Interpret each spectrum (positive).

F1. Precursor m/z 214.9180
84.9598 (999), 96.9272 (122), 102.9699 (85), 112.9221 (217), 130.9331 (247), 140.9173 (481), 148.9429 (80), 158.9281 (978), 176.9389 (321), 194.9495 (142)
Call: Likely inorganic or metal-containing ion. RT 13 s.

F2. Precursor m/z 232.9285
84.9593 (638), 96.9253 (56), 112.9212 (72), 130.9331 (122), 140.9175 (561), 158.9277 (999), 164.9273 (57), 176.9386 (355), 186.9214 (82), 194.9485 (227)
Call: Likely inorganic or metal-containing ion. RT 13 s.

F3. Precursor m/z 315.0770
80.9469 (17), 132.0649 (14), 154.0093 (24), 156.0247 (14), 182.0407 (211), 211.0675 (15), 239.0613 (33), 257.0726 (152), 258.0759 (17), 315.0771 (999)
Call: Low-mass fragments fit 132.0649 C5H10NO3+. Candidate ion formulas, none certain: C11H15N4O5S+ (78% of fragment height). RT 16 s.

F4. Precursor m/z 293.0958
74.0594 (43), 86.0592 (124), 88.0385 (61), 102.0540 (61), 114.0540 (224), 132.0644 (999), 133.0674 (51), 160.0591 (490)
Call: Low-mass fragments fit 88.0385 C3H6NO2+, 86.0592 C4H8NO+. RT 17 s.

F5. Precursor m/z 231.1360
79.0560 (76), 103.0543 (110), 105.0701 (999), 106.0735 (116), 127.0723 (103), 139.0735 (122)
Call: Ion C11H15N6+, likely [M+H]+ of C11H14N6; structure open. Class: Benzene and substituted derivatives. RT 219 s.
Possible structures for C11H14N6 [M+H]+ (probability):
2-N-[(2-methylphenyl)methyl]-1,3,5-triazine-2,4,6-triamine, Cc1ccccc1CNc1nc(N)nc(N)n1, p=50%
2-N-[(4-methylphenyl)methyl]-1,3,5-triazine-2,4,6-triamine, Cc1ccc(CNc2nc(N)nc(N)n2)cc1, p=4%
something else, p=46%

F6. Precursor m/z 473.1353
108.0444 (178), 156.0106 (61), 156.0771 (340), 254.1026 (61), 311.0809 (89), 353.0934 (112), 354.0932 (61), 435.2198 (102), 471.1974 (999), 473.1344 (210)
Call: Ion C18H25N4O9S+, likely [M+H]+ of C18H24N4O9S; structure open. RT 226 s.

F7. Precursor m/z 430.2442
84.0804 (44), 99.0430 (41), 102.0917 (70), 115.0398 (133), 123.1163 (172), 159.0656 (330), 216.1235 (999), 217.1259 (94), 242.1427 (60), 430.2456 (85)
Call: [M+H]+ of C21H35NO8, probably COC(=O)CCC(=O)OCCN1C(C)(C)CC(OC(=O)CCC(=O)OC)CC1(C)C. Class: Carboxylic acids and derivatives. RT 239 s.
Fragment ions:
430.2456: C21H36NO8+ precursor
216.1235: C10H18NO4+
159.0656: C7H11O4+ (piece *CCOC(=O)CCC(=O)OC)
123.1163: C9H15+
115.0398: C5H7O3+ (piece *C(=O)CCC(=O)OC)
102.0917: C5H12NO+
84.0804: C5H10N+ tetrahydropyridinium (piperidine type)
Possible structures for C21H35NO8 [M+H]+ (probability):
COC(=O)CCC(=O)OCCN1C(C)(C)CC(OC(=O)CCC(=O)OC)CC1(C)C, p=78%
something else, p=22%

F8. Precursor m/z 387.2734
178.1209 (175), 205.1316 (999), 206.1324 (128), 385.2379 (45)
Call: Ion formula probably C20H36N4NaO2+. RT 254 s.
Fragment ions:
205.1316: C10H18N2NaO+
178.1209: C9H17NNaO+

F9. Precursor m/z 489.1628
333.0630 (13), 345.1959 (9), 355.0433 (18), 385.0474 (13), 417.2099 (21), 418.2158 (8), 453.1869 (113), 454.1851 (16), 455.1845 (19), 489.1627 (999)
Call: Ion formula probably C24H31ClNaO7+. This scan alone may not settle the call. RT 266 s.
Fragment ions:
489.1627: C24H31ClNaO7+ precursor
453.1869: C24H30NaO7+ (loss of HCl)

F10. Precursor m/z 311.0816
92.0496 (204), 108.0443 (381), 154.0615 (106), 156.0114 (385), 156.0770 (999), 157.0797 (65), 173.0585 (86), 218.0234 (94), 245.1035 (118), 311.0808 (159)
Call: [M+H]+ of C12H14N4O4S, probably Sulfadimethoxine, COc1cc(NS(=O)(=O)c2ccc(N)cc2)nc(OC)n1. Class: Benzene and substituted derivatives. RT 266 s.
Fragment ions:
311.0808: C12H15N4O4S+ precursor
245.1035: C12H13N4O2+ (loss of H2O2S)
218.0234: C6H8N3O4S+ (piece *S(=O)(=O)Nc1cc(OC)nc(OC)n1)
156.0770: C6H10N3O2+ (piece *Nc1cc(OC)nc(OC)n1)
156.0114: C6H6NO2S+ (piece *S(=O)(=O)c1ccc(N)cc1)
154.0615: C6H8N3O2+ (piece *Nc1cc(OC)nc(OC)n1)
108.0443: C6H6NO+
92.0496: C6H6N+ (piece *c1ccc(N)cc1)
Possible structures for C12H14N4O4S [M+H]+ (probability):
Sulfadimethoxine, COc1cc(NS(=O)(=O)c2ccc(N)cc2)nc(OC)n1, p=79%
sulphamoprine, COc1cc(OC)nc(NS(=O)(=O)c2ccc(N)cc2)n1, p=9%
Sulfadoxine, COc1ncnc(NS(=O)(=O)c2ccc(N)cc2)c1OC, p=5%
something else, p=7%

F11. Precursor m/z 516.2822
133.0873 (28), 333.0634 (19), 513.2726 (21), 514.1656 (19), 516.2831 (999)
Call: Ion formula probably C22H46NO10S+. This scan alone may not settle the call. RT 267 s.

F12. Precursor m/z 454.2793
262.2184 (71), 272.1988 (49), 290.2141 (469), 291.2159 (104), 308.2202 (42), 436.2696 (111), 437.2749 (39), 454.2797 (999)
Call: Ion C24H40NO7+, likely [M+H]+ of C24H39NO7; structure open. RT 272 s.

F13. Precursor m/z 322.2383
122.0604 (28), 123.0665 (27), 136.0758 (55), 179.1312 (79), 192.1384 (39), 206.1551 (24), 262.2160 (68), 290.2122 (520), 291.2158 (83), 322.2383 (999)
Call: [M+H]+ of C19H31NO3; a weak lead is methyl 12-(5-hydroxy-6-methyl-2-pyridinyl)dodecanoate, COC(=O)CCCCCCCCCCCc1ccc(O)c(C)n1 or something close to it. RT 319 s.
Fragment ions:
322.2383: C19H32NO3+ precursor
290.2122: C18H28NO2+ (loss of CH4O)
262.2160: C17H28NO+ (loss of C2H4O2)
206.1551: C13H20NO+
192.1384: C12H18NO+
179.1312: C11H17NO+•
136.0758: C8H10NO+
122.0604: C7H8NO+
Possible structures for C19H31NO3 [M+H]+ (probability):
methyl 12-(5-hydroxy-6-methyl-2-pyridinyl)dodecanoate, COC(=O)CCCCCCCCCCCc1ccc(O)c(C)n1, p=27%
something else, p=73%

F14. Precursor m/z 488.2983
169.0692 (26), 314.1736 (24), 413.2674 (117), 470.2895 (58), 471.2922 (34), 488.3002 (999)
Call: Ion C26H43NNaO6+, likely [M+Na]+ of C26H43NO6; structure open. Class: Steroids and steroid derivatives. RT 319 s.
Fragment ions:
488.3002: C26H43NNaO6+ precursor
470.2895: C26H41NNaO5+ (loss of H2O)
413.2674: C24H38NaO4+ (loss of C2H5NO2)
314.1736: C17H25NNaO3+
Possible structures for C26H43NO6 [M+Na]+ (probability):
CC(CCC(=O)NCC(=O)O)C1CCC2C3CC(O)C4CC(O)CCC4(C)C3CC(O)C12C, p=21%
CC(CCC(=O)NCC(=O)O)C1CCC2C3(O)CCC4CC(O)CCC4(C)C3CC(O)C12C, p=12%
something else, p=67%

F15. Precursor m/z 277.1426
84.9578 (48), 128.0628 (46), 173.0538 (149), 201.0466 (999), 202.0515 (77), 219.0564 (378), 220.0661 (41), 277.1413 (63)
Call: Ion formula probably C14H22NaO4+. Another ion of the same compound would help confirm this. Some main peaks are unassigned, so the spectrum may be mixed. RT 335 s.

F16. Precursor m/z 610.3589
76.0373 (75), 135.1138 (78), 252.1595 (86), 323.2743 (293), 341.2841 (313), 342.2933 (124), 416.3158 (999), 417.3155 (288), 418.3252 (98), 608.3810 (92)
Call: [M+H]+ of C32H51NO10; a weak lead is CC(CCC(=O)NCC(=O)O)C1CCC2C3CCC4CC(OC5OC(C(=O)O)C(O)C(O)C5O)CCC4(C)C3CCC12C or something close to it. Class: Steroids and steroid derivatives. RT 345 s.
Fragment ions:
417.3155: C30H41O+
416.3158: C26H42NO3+
342.2933: C24H38O+•
341.2841: C24H37O+
323.2743: C24H35+
252.1595: C14H22NO3+
Possible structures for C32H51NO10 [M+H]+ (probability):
CC(CCC(=O)NCC(=O)O)C1CCC2C3CCC4CC(OC5OC(C(=O)O)C(O)C(O)C5O)CCC4(C)C3CCC12C, p=60%
something else, p=40%

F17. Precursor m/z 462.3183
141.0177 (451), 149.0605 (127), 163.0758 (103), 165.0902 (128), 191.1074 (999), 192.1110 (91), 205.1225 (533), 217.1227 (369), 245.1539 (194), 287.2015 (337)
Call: No confident match or formula. RT 359 s.

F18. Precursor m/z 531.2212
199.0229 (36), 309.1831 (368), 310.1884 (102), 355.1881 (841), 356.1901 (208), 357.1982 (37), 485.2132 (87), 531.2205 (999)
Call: Ion C26H36NaO10+, likely [M+Na]+ of C26H36O10; structure open. RT 360 s.
Fragment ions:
531.2205: C26H36NaO10+ precursor
485.2132: C25H34NaO8+ (loss of CH2O2)
355.1881: C20H28NaO4+
309.1831: C19H26NaO2+
199.0229: C8H7O6+

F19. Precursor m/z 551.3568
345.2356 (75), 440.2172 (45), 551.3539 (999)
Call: Composition C29H52NaO8+; not identified further. Another ion of the same compound would help confirm this. RT 462 s.

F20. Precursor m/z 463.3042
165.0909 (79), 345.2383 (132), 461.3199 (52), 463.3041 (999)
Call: Ion formula probably C25H44NaO6+. RT 463 s.
Fragment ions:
463.3041: C25H44NaO6+ precursor
345.2383: C20H34NaO3+
165.0909: C10H13O2+

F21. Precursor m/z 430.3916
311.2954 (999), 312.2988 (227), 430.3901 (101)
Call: [M]+ of C25H52NO4; a weak lead is bis(2-hydroxyethyl)-methyl-(2-octadecanoyloxyethyl)azanium, CCCCCCCCCCCCCCCCCC(=O)OCC[N+](C)(CCO)CCO or something close to it. RT 483 s.
Fragment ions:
430.3901: C25H52NO4+ precursor
311.2954: C20H39O2+
Possible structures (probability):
bis(2-hydroxyethyl)-methyl-(2-octadecanoyloxyethyl)azanium, CCCCCCCCCCCCCCCCCC(=O)OCC[N+](C)(CCO)CCO as [M]+, p=62%
2-(2-prop-2-enoxyethoxy)ethyl octadecanoate, C=CCOCCOCCOC(=O)CCCCCCCCCCCCCCCCC as [M+NH4]+, p=4%
2-[2-[2-(methylamino)ethoxy]ethoxy]ethyl octadecanoate, CCCCCCCCCCCCCCCCCC(=O)OCCOCCOCCNC as [M+H]+, p=3%
something else, p=31%

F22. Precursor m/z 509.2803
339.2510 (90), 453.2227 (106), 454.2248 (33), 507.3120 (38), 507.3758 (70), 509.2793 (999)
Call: Composition C29H43NaO4P+; not identified further. Another ion of the same compound would help confirm this. RT 494 s.

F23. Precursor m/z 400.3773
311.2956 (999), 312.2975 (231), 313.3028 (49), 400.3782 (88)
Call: [M]+ of C24H50NO3; a weak lead is 2-hydroxyethyl-dimethyl-(2-octadecanoyloxyethyl)azanium, CCCCCCCCCCCCCCCCCC(=O)OCC[N+](C)(C)CCO or something close to it. RT 497 s.
Fragment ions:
400.3782: C24H50NO3+ precursor
311.2956: C20H39O2+ (loss of C4H11NO)
Possible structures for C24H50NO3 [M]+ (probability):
2-hydroxyethyl-dimethyl-(2-octadecanoyloxyethyl)azanium, CCCCCCCCCCCCCCCCCC(=O)OCC[N+](C)(C)CCO, p=59%
something else, p=41%

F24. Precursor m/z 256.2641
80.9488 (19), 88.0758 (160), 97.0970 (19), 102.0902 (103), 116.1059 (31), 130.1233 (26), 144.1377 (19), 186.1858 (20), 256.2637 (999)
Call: [M+H]+ of C16H33NO; probably Palmitamide, CCCCCCCCCCCCCCCC(N)=O or a near isomer. Class: Fatty Acyls. RT 500 s.
Fragment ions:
256.2637: C16H34NO+ precursor
186.1858: C11H24NO+ (loss of C5H10)
144.1377: C8H18NO+
130.1233: C7H16NO+
88.0758: C4H10NO+
Possible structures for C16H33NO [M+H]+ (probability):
Palmitamide, CCCCCCCCCCCCCCCC(N)=O, p=76%
something else, p=24%

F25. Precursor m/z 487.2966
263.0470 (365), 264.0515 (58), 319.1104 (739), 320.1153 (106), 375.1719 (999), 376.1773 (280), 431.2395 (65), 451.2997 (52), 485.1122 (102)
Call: [M+H]+ of C29H43O4P; best candidate, uncertain: CC(C)(C)c1cc2c(c(C(C)(C)C)c1)OP(=O)(O)Oc1c(cc(C(C)(C)C)cc1C(C)(C)C)C2. Class: Organic phosphoric acids and derivatives. RT 501 s.
Fragment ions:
375.1719: C21H28O4P+
319.1104: C17H20O4P+
263.0470: C13H12O4P+
Possible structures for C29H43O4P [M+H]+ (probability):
CC(C)(C)c1cc2c(c(C(C)(C)C)c1)OP(=O)(O)Oc1c(cc(C(C)(C)C)cc1C(C)(C)C)C2, p=58%
something else, p=42%

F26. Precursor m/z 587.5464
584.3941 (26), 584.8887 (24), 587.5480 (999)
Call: Ion formula probably C36H72N2NaO2+. Another ion of the same compound would help confirm this. RT 538 s.

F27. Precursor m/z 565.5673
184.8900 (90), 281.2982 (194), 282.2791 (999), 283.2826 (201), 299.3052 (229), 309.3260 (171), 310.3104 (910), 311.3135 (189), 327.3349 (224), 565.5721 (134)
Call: [M+H]+ of C36H72N2O2; a weak lead is N-[2-(hexadecanoylamino)ethyl]octadecanamide, CCCCCCCCCCCCCCCCCC(=O)NCCNC(=O)CCCCCCCCCCCCCCC or something close to it. Class: Fatty Acyls. RT 555 s.
Fragment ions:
565.5721: C36H73N2O2+ precursor
310.3104: C20H40NO+
309.3260: C20H41N2+
299.3052: C18H39N2O+
282.2791: C18H36NO+
Possible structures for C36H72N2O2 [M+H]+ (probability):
N-[2-(hexadecanoylamino)ethyl]octadecanamide, CCCCCCCCCCCCCCCCCC(=O)NCCNC(=O)CCCCCCCCCCCCCCC, p=43%
something else, p=57%

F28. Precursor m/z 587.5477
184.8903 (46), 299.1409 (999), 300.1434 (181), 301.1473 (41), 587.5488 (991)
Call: Ion formula probably C36H72N2NaO2+. Another ion of the same compound would help confirm this. RT 568 s.

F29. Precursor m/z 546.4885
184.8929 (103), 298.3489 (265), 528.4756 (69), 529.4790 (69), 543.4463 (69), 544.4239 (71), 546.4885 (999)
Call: Composition C35H64NO3+; not identified further. This scan alone may not settle the call. RT 571 s.
Fragment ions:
546.4885: C35H64NO3+ precursor
528.4756: C35H62NO2+ (loss of H2O)
298.3489: C20H44N+

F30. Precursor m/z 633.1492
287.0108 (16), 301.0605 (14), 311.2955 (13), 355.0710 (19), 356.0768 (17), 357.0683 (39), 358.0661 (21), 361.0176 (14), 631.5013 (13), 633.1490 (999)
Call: Likely siloxane background ion. This scan alone may not settle the call. RT 574 s.

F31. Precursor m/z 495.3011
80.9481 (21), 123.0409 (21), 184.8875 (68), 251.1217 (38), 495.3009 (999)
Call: Ion formula probably C33H39N2O2+. This scan alone may not settle the call. RT 589 s.

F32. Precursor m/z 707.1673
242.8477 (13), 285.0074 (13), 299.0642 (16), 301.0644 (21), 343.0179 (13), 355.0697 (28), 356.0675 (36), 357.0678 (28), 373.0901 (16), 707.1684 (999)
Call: Likely siloxane background ion. This scan alone may not settle the call. RT 605 s.

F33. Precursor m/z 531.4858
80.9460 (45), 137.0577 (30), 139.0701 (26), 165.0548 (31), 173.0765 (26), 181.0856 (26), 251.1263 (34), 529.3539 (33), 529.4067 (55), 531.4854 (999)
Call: Composition C32H64N2NaO2+; not identified further. Another ion of the same compound would help confirm this. RT 673 s.

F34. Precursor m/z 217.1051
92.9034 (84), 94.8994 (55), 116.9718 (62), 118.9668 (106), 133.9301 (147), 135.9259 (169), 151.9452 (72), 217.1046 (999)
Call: Likely inorganic or metal-containing ion. RT 676 s.

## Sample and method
Organism: Homo sapiens
MS platform: maXis
Preparation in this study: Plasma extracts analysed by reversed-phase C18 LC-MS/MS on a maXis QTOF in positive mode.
Material: blood plasma
Method: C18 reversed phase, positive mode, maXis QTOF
Study: ONR - Human-Plasma - QTOF
